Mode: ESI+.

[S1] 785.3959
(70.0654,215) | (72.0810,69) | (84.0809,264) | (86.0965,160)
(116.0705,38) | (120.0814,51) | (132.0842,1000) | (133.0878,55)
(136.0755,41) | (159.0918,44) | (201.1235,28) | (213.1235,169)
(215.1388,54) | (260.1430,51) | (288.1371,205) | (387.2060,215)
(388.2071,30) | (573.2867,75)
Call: Likely formula C38H56N8O8S ([M+H]+, ion C38H57N8O8S+). Estimated probability 0.77. RT = 3.0 min.
Fragment ions: 70.0654 = C4H8N+; 72.0810 = C4H10N+; 84.0809 = C5H10N+; 86.0965 = C5H12N+; 120.0814 = C8H10N+; 132.0842 = C6H14NS+; 136.0755 = C8H10NO+; 159.0918 = C10H11N2+; 215.1388 = C10H19N2O3+
Possible structures for C38H56N8O8S [M+H]+ (probability): CSCCC(C(=O)NC(CCC(N)=O)C(=O)NC(C(=O)NC(Cc1c[nH]c2ccccc12)C(=O)N1CCCC1C(=O)N1CCCC1C(=O)O)C(C)C)N(C)C (in silico), p=0.10; other, p=0.90

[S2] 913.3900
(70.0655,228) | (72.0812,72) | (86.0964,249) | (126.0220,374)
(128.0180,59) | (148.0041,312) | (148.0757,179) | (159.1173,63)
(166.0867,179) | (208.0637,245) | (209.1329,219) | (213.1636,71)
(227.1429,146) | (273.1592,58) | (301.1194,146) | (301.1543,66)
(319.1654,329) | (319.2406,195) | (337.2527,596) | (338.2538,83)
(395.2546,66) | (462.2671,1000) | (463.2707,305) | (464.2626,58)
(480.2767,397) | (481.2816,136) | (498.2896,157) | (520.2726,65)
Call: Fragments with one fitting formula: 159.1173 C12H15+, 86.0964 C5H12N+, 72.0812 C4H10N+, 70.0655 C4H8N+. Commonly read as 86.0964 (leucine or isoleucine immonium), 70.0655 (proline immonium), though other structures fit. Formula: undetermined. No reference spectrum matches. RT = 3.1 min

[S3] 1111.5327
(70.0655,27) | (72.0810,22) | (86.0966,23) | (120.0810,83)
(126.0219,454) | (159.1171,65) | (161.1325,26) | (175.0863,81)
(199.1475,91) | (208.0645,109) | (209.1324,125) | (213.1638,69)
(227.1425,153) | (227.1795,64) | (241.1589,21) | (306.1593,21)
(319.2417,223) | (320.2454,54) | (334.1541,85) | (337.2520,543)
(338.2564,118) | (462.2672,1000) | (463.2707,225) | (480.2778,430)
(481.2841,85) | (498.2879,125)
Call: Fragments with one fitting formula: 159.1171 C12H15+, 120.0810 C8H10N+. Formula: undetermined. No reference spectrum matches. RT = 3.1 min

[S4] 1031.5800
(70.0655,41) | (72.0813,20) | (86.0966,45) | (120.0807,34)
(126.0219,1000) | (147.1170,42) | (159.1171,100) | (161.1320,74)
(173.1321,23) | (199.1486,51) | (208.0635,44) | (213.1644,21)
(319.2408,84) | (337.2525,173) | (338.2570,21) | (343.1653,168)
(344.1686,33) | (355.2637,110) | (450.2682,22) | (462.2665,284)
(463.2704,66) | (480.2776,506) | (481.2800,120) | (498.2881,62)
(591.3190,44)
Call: Fragments with one fitting formula: 161.1320 C12H17+, 159.1171 C12H15+. Formula: undetermined. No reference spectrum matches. RT = 3.2 min

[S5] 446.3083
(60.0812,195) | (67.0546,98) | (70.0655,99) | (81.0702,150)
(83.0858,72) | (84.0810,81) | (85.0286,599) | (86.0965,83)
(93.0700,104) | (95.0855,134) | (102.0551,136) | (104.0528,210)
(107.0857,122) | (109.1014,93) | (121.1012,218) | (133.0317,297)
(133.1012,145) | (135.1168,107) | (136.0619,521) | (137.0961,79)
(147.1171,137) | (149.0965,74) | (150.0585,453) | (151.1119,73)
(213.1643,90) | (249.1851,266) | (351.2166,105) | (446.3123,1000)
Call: Likely formula C23H43NO7 ([M+H]+, ion C23H44NO7+). This scan alone may not settle the call. Estimated probability 0.78. RT = 3.2 min.
Fragment ions: 60.0812 = C3H10N+; 67.0546 = C5H7+; 70.0655 = C4H8N+; 81.0702 = C6H9+; 83.0858 = C6H11+; 84.0810 = C5H10N+; 85.0286 = C4H5O2+; 86.0965 = C5H12N+; 93.0700 = C7H9+; 95.0855 = C7H11+; 102.0551 = C4H8NO2+; 107.0857 = C8H11+; 109.1014 = C8H13+; 133.1012 = C10H13+; 135.1168 = C10H15+; 137.0961 = C9H13O+; 147.1171 = C11H15+; 149.0965 = C10H13O+; 151.1119 = C10H15O+; 213.1643 = C16H21+; 351.2166 = C20H31O5+ loss of C3H13NO2; 446.3123 = C23H44NO7+ precursor

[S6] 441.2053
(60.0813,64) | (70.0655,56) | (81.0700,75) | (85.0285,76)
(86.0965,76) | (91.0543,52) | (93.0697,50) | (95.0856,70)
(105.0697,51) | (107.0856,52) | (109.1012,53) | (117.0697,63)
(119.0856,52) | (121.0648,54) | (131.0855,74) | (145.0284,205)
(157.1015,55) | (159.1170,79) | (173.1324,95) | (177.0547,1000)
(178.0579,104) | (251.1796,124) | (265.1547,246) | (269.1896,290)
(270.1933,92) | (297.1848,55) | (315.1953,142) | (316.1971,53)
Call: [M+H]+ of C24H28N2O6; a weak lead is Diferuloyl putrescine, COc1cc(C=CC(=O)NCCCCNC(=O)C=Cc2ccc(O)c(OC)c2)ccc1O or something close to it. This scan alone may not settle the call. Estimated probability 0.64. RT = 3.3 min.
Fragment ions: 60.0813 = C3H10N+; 70.0655 = C4H8N+; 81.0700 = C6H9+; 85.0285 = C4H5O2+; 86.0965 = C5H12N+; 91.0543 = C7H7+; 93.0697 = C7H9+; 95.0856 = C7H11+; 105.0697 = C8H9+; 107.0856 = C8H11+; 109.1012 = C8H13+; 117.0697 = C9H9+; 119.0856 = C9H11+; 121.0648 = C8H9O+; 131.0855 = C10H11+; 145.0284 = C9H5O2+; 157.1015 = C12H13+; 159.1170 = C12H15+; 173.1324 = C13H17+; 177.0547 = C10H9O3+; 251.1796 = C19H23+; 265.1547 = C14H21N2O3+; 269.1896 = C19H25O+; 297.1848 = C20H25O2+; 315.1953 = C20H27O3+
Possible structures for C24H28N2O6 [M+H]+ (probability): Diferuloyl putrescine, COc1cc(C=CC(=O)NCCCCNC(=O)C=Cc2ccc(O)c(OC)c2)ccc1O, p=0.27; COc1ccc(C=CC(=O)NCCCCNC(=O)C=Cc2ccc(OC)c(O)c2)cc1O, p=0.04; COc1cc(C=CC(=O)N(CCCCN)C(=O)C=Cc2ccc(O)c(OC)c2)ccc1O, p=0.03; other, p=0.66

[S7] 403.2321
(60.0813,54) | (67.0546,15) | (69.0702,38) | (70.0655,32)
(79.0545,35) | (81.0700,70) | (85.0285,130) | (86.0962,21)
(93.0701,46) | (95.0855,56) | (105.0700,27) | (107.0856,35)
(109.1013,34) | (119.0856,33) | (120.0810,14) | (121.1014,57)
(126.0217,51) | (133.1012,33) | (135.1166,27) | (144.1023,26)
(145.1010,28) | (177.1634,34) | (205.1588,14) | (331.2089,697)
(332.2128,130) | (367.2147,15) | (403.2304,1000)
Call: Ion formula probably C18H36NaO8+. Estimated probability 0.63. RT = 3.3 min.
Fragment ions: 69.0702 = C5H9+; 79.0545 = C6H7+; 81.0700 = C6H9+; 85.0285 = C4H5O2+; 93.0701 = C7H9+; 95.0855 = C7H11+; 107.0856 = C8H11+; 109.1013 = C8H13+; 119.0856 = C9H11+; 133.1012 = C10H13+; 145.1010 = C11H13+; 177.1634 = C13H21+; 331.2089 = C15H32NaO6+ loss of C3H4O2; 403.2304 = C18H36NaO8+ precursor
Possible structures for C18H36O8 [M+Na]+ (probability): CCC(C)COCCOCCOCCOCCOCCOCCC(=O)O, p=0.19; CCCCCOCCOCCOCCOCCOCCOCCC(=O)O, p=0.06; other, p=0.75

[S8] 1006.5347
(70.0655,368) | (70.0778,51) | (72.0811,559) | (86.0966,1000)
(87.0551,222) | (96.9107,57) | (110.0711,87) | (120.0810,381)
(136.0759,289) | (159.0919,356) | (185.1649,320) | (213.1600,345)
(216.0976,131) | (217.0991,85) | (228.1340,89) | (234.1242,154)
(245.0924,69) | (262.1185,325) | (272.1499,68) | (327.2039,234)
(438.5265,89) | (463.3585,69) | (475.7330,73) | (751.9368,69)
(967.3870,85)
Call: Fragments with one fitting formula: 120.0810 C8H10N+, 87.0551 C3H7N2O+, 86.0966 C5H12N+, 72.0811 C4H10N+, 70.0655 C4H8N+. Commonly read as 120.0810 (phenylalanine immonium), 86.0966 (leucine or isoleucine immonium), 70.0655 (proline immonium), though other structures fit. Formula: undetermined. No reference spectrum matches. RT = 3.4 min

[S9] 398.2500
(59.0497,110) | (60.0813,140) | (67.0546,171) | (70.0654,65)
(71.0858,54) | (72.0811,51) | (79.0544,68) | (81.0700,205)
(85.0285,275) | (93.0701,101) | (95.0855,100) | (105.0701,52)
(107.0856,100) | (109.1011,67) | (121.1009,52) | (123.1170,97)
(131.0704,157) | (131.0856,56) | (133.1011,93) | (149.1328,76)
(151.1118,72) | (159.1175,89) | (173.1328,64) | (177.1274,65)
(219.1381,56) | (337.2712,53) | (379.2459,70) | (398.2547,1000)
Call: Probably CAR 14:3;O2, C21H35NO6, as [M+H]+. Estimated probability 0.77. RT = 3.4 min.
Fragment ions: 59.0497 = C3H7O+; 60.0813 = C3H10N+; 67.0546 = C5H7+; 70.0654 = C4H8N+; 71.0858 = C5H11+; 72.0811 = C4H10N+; 79.0544 = C6H7+; 81.0700 = C6H9+; 85.0285 = C4H5O2+; 93.0701 = C7H9+; 95.0855 = C7H11+; 105.0701 = C8H9+; 107.0856 = C8H11+; 109.1011 = C8H13+; 123.1170 = C9H15+; 131.0704 = C6H11O3+; 131.0856 = C10H11+; 133.1011 = C10H13+; 149.1328 = C11H17+; 151.1118 = C10H15O+; 159.1175 = C12H15+; 173.1328 = C13H17+; 177.1274 = C12H17O+; 219.1381 = C14H19O2+; 398.2547 = C21H36NO6+ precursor

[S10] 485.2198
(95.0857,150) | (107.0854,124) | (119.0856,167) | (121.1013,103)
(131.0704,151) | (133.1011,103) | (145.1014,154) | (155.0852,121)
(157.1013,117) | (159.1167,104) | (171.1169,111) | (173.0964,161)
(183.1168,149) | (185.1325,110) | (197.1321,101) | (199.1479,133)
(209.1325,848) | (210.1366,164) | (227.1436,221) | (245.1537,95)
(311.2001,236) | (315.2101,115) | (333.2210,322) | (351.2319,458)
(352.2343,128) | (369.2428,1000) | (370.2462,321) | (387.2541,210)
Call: Likely formula C24H36O8S ([M+H]+, ion C24H37O8S+). Class: Steroids and steroid derivatives. Estimated probability 0.87. RT = 3.4 min.
Fragment ions: 95.0857 = C7H11+; 107.0854 = C8H11+; 119.0856 = C9H11+; 131.0704 = C6H11O3+; 133.1011 = C10H13+; 145.1014 = C11H13+; 155.0852 = C12H11+; 157.1013 = C12H13+; 159.1167 = C12H15+; 171.1169 = C13H15+; 173.0964 = C12H13O+; 183.1168 = C14H15+; 185.1325 = C14H17+; 197.1321 = C15H17+; 199.1479 = C15H19+; 209.1325 = C16H17+; 227.1436 = C16H19O+; 245.1537 = C16H21O2+; 311.2001 = C21H27O2+; 387.2541 = C24H35O4+ loss of H2O4S

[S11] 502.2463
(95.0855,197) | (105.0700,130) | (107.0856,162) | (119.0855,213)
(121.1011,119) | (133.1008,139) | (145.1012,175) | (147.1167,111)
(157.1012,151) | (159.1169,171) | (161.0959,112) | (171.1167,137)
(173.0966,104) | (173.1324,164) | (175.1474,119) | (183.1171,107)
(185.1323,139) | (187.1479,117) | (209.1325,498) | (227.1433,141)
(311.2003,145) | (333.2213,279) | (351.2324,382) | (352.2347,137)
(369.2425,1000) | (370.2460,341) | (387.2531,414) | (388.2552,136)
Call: Ion formula C24H40NO8S+; adduct and structure open. Class: Steroids and steroid derivatives. Estimated probability 0.98. RT = 3.4 min.
Fragment ions: 95.0855 = C7H11+; 105.0700 = C8H9+; 107.0856 = C8H11+; 119.0855 = C9H11+; 133.1008 = C10H13+; 145.1012 = C11H13+; 147.1167 = C11H15+; 157.1012 = C12H13+; 159.1169 = C12H15+; 161.0959 = C11H13O+; 171.1167 = C13H15+; 173.0966 = C12H13O+; 173.1324 = C13H17+; 175.1474 = C13H19+; 183.1171 = C14H15+; 185.1323 = C14H17+; 187.1479 = C14H19+; 209.1325 = C16H17+; 227.1433 = C16H19O+; 311.2003 = C21H27O2+

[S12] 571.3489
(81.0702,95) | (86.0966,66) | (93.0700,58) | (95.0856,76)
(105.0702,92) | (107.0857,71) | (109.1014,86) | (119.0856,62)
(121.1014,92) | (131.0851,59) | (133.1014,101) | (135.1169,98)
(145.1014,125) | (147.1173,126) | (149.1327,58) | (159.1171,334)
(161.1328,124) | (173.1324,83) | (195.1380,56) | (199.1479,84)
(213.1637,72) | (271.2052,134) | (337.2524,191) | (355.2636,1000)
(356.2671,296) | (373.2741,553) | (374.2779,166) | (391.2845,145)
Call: Likely formula C30H50O10 ([M+H]+, ion C30H51O10+). RT = 3.5 min

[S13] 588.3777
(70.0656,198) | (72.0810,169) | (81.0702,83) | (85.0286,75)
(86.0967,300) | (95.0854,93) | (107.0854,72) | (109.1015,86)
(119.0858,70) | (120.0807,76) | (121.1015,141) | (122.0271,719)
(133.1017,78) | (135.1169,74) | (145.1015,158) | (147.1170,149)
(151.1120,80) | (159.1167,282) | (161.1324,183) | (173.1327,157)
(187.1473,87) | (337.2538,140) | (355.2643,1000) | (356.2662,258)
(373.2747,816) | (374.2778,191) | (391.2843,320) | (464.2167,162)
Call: Ion formula probably C30H54NO10+. Some main peaks are unassigned, so the spectrum may be mixed. RT = 3.5 min

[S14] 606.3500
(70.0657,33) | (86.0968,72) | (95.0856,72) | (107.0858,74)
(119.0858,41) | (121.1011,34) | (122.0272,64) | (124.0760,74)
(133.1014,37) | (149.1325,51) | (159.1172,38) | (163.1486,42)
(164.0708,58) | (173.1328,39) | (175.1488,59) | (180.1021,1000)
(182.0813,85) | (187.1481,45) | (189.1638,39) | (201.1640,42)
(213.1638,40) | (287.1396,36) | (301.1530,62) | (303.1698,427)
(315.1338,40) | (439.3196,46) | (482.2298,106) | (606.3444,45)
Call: Fragments with one fitting formula: 149.1325 C11H17+, 107.0858 C8H11+, 95.0856 C7H11+, 86.0968 C5H12N+. Formula: undetermined. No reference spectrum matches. RT = 3.5 min

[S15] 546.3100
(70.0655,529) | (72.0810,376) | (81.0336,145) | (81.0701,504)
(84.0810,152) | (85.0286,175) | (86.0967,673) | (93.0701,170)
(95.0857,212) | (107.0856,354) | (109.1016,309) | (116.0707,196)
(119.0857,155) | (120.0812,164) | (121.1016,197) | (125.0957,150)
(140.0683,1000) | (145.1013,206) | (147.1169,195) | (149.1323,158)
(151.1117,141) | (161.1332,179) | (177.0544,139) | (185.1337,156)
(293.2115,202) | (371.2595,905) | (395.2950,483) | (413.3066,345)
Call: Ion formula probably C27H48NO8S+. This scan alone may not settle the call. Estimated probability 0.73. RT = 3.6 min.
Fragment ions: 81.0336 = C5H5O+; 81.0701 = C6H9+; 85.0286 = C4H5O2+; 93.0701 = C7H9+; 95.0857 = C7H11+; 107.0856 = C8H11+; 109.1016 = C8H13+; 119.0857 = C9H11+; 125.0957 = C8H13O+; 145.1013 = C11H13+; 147.1169 = C11H15+; 149.1323 = C11H17+; 151.1117 = C10H15O+; 161.1332 = C12H17+; 177.0544 = C10H9O3+; 185.1337 = C14H17+; 293.2115 = C18H29O3+; 413.3066 = C24H45O3S+

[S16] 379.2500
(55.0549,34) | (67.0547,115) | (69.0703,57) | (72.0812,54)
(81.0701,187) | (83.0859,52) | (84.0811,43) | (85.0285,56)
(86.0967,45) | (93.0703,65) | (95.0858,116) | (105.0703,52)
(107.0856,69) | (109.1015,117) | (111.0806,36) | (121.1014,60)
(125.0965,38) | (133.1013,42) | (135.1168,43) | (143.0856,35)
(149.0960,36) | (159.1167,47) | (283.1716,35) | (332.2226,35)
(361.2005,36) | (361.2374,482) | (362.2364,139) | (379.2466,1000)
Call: Ion formula probably C22H35O5+. Estimated probability 0.55. RT = 3.7 min.
Fragment ions: 55.0549 = C4H7+; 67.0547 = C5H7+; 69.0703 = C5H9+; 81.0701 = C6H9+; 83.0859 = C6H11+; 85.0285 = C4H5O2+; 93.0703 = C7H9+; 95.0858 = C7H11+; 105.0703 = C8H9+; 107.0856 = C8H11+; 109.1015 = C8H13+; 111.0806 = C7H11O+; 125.0965 = C8H13O+; 133.1013 = C10H13+; 135.1168 = C10H15+; 143.0856 = C11H11+; 149.0960 = C10H13O+; 159.1167 = C12H15+; 361.2374 = C22H33O4+ loss of H2O; 379.2466 = C22H35O5+ precursor

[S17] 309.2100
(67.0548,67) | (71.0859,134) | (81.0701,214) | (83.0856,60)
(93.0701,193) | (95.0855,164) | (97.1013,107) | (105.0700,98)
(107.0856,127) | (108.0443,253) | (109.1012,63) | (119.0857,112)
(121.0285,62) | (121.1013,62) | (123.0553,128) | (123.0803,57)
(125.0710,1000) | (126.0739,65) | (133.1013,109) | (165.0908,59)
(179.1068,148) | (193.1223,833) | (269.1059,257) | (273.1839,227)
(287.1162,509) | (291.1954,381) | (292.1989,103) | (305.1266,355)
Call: Fragments with one fitting formula: 133.1013 C10H13+, 119.0857 C9H11+, 109.1012 C8H13+, 107.0856 C8H11+, 105.0700 C8H9+, 97.1013 C7H13+, 95.0855 C7H11+, 93.0701 C7H9+, 83.0856 C6H11+, 81.0701 C6H9+, 71.0859 C5H11+, 67.0548 C5H7+. Formula: undetermined. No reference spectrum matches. RT = 3.8 min

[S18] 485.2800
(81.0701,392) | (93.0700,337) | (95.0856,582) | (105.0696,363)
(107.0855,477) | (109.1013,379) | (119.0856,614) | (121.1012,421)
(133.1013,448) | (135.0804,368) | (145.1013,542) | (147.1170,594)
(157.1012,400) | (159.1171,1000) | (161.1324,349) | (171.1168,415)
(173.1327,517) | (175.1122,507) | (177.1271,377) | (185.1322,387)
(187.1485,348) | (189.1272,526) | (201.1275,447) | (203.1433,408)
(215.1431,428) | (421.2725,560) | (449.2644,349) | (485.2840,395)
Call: Fragments with one fitting formula: 173.1327 C13H17+, 171.1168 C13H15+, 161.1324 C12H17+, 159.1171 C12H15+, 157.1012 C12H13+, 147.1170 C11H15+, 145.1013 C11H13+, 133.1013 C10H13+, 119.0856 C9H11+, 109.1013 C8H13+, 107.0855 C8H11+, 105.0696 C8H9+, 95.0856 C7H11+, 93.0700 C7H9+, 81.0701 C6H9+. Formula candidates: C31H37N2O3+ (100% of fragment height); C29H42O4P+ (100% of fragment height). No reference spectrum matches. RT = 3.9 min

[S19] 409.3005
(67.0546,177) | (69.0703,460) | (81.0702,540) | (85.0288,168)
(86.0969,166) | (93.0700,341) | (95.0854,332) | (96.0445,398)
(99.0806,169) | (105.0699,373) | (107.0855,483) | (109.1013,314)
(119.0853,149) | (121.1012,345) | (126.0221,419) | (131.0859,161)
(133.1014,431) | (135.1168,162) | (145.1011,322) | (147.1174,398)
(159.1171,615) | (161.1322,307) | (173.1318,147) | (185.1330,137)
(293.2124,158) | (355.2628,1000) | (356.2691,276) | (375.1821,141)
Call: Fragments with one fitting formula: 161.1322 C12H17+, 159.1171 C12H15+, 147.1174 C11H15+, 145.1011 C11H13+, 135.1168 C10H15+, 133.1014 C10H13+, 131.0859 C10H11+, 119.0853 C9H11+, 109.1013 C8H13+, 107.0855 C8H11+, 105.0699 C8H9+, 95.0854 C7H11+, 93.0700 C7H9+, 86.0969 C5H12N+, 85.0288 C4H5O2+, 81.0702 C6H9+, 69.0703 C5H9+, 67.0546 C5H7+. Commonly read as 86.0969 (leucine or isoleucine immonium), though other structures fit. Formula: undetermined. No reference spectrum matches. RT = 3.9 min

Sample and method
Organism: Mus musculus
MS platform: Q Exactive
Preparation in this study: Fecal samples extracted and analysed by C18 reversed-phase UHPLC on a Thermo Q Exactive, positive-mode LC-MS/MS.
Method: C18 RP UHPLC, Q Exactive, positive mode
Latitude and longitude as deposited: 42.06 N, 87.67 W
Material: feces
Strain: C57BL/6N
Treatment: control (no sleep disruption)
Time: day 2 of sleep disruption
Medium: regular chow diet
Project: ONR MouseStudy
Accession: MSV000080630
